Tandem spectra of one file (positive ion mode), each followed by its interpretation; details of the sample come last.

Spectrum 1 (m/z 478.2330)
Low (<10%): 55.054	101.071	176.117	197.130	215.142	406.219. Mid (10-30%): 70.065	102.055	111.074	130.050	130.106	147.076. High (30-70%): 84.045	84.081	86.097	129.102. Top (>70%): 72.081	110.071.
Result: Ion formula probably C19H36N5O7S+. The call may need more than this one scan. Confidence 0.73. The spectrum may be mixed. Retention 324 s. CE 32.
Assigned peaks: 55.054 C4H7+; 70.065 C4H8N+; 72.081 C4H10N+; 84.045 C4H6NO+; 84.081 C5H10N+; 86.097 C5H12N+; 101.071 C4H9N2O+; 102.055 C4H8NO2+; 110.071 C5H8N3+; 129.102 C6H13N2O+; 130.050 C5H8NO3+; 147.076 C5H11N2O3+

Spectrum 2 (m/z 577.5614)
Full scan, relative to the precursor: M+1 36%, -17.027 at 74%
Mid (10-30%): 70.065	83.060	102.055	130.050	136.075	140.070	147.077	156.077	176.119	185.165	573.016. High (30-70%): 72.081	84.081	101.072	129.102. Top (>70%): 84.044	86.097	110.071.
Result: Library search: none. No confident formula. Fragments with one fitting formula: 156.077 C6H10N3O2+, 147.077 C5H11N2O3+, 136.075 C8H10NO+, 130.050 C5H8NO3+, 129.102 C6H13N2O+, 110.071 C5H8N3+, 102.055 C4H8NO2+, 86.097 C5H12N+, 84.081 C5H10N+, 84.044 C4H6NO+, 83.060 C4H7N2+, 72.081 C4H10N+, 70.065 C4H8N+. Retention 325 s. CE 32.

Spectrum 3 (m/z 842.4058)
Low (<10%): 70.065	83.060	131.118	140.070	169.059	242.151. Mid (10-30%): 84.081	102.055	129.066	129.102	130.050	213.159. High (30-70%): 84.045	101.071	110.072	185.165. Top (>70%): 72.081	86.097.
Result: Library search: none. No confident formula. Fragments with one fitting formula: 131.118 C6H15N2O+, 130.050 C5H8NO3+, 129.102 C6H13N2O+, 129.066 C5H9N2O2+, 110.072 C5H8N3+, 102.055 C4H8NO2+, 101.071 C4H9N2O+, 86.097 C5H12N+, 84.081 C5H10N+, 84.045 C4H6NO+, 83.060 C4H7N2+, 72.081 C4H10N+, 70.065 C4H8N+. The spectrum may be mixed. Retention 325 s. CE 32.

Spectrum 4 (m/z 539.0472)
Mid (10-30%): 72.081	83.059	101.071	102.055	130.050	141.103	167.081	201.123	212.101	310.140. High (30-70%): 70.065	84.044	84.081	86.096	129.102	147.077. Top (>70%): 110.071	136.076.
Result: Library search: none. No confident formula. Fragments with one fitting formula: 147.077 C5H11N2O3+, 141.103 C7H13N2O+, 136.076 C8H10NO+, 130.050 C5H8NO3+, 129.102 C6H13N2O+, 110.071 C5H8N3+, 102.055 C4H8NO2+, 101.071 C4H9N2O+, 86.096 C5H12N+, 84.081 C5H10N+, 84.044 C4H6NO+, 72.081 C4H10N+, 70.065 C4H8N+. The spectrum may be mixed. Retention 326 s. CE 32.

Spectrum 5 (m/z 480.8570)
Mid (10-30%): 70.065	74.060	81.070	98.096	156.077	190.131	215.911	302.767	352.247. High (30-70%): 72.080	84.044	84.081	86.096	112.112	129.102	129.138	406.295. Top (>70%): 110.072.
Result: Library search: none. No confident formula. Fragments with one fitting formula: 156.077 C6H10N3O2+, 112.112 C7H14N+, 110.072 C5H8N3+, 98.096 C6H12N+, 86.096 C5H12N+, 84.081 C5H10N+, 84.044 C4H6NO+, 81.070 C6H9+, 74.060 C3H8NO+, 72.080 C4H10N+, 70.065 C4H8N+. The spectrum may be mixed. Retention 326 s. CE 32.

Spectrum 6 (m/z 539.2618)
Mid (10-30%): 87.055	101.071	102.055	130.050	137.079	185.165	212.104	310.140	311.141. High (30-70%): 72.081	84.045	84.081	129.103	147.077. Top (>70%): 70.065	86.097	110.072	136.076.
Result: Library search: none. Candidate ion formulas, none certain: C27H35N6O6+ (94% of fragment height). Fragments with one fitting formula: 147.077 C5H11N2O3+, 136.076 C8H10NO+, 130.050 C5H8NO3+, 129.103 C6H13N2O+, 110.072 C5H8N3+, 102.055 C4H8NO2+, 101.071 C4H9N2O+, 86.097 C5H12N+, 84.081 C5H10N+, 84.045 C4H6NO+, 72.081 C4H10N+, 70.065 C4H8N+. The spectrum may be mixed. Retention 327 s. CE 32.

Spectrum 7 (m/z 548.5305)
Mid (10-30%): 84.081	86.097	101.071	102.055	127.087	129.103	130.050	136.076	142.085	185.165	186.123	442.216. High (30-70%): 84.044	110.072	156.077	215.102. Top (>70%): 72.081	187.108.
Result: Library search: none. No confident formula. Fragments with one fitting formula: 156.077 C6H10N3O2+, 136.076 C8H10NO+, 130.050 C5H8NO3+, 129.103 C6H13N2O+, 127.087 C6H11N2O+, 110.072 C5H8N3+, 102.055 C4H8NO2+, 101.071 C4H9N2O+, 86.097 C5H12N+, 84.081 C5H10N+, 84.044 C4H6NO+, 72.081 C4H10N+. The spectrum may be mixed. Retention 328 s. CE 32.

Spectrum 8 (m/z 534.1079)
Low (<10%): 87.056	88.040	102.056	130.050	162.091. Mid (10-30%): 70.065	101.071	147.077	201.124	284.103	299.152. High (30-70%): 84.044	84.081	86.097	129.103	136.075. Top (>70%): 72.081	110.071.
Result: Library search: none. Candidate ion formulas, none certain: C25H20N5O7S+ (90% of fragment height). Fragments with one fitting formula: 147.077 C5H11N2O3+, 130.050 C5H8NO3+, 129.103 C6H13N2O+, 110.071 C5H8N3+, 101.071 C4H9N2O+, 88.040 C3H6NO2+, 87.056 C3H7N2O+, 86.097 C5H12N+, 84.081 C5H10N+, 84.044 C4H6NO+, 72.081 C4H10N+, 70.065 C4H8N+. Retention 328 s. CE 32.

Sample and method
MS platform: Thermo Q Exactive HF-X Orbitrap
Study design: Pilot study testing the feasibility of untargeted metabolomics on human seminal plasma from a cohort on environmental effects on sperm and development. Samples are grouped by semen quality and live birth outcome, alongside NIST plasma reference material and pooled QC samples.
Run type: pooled QC
This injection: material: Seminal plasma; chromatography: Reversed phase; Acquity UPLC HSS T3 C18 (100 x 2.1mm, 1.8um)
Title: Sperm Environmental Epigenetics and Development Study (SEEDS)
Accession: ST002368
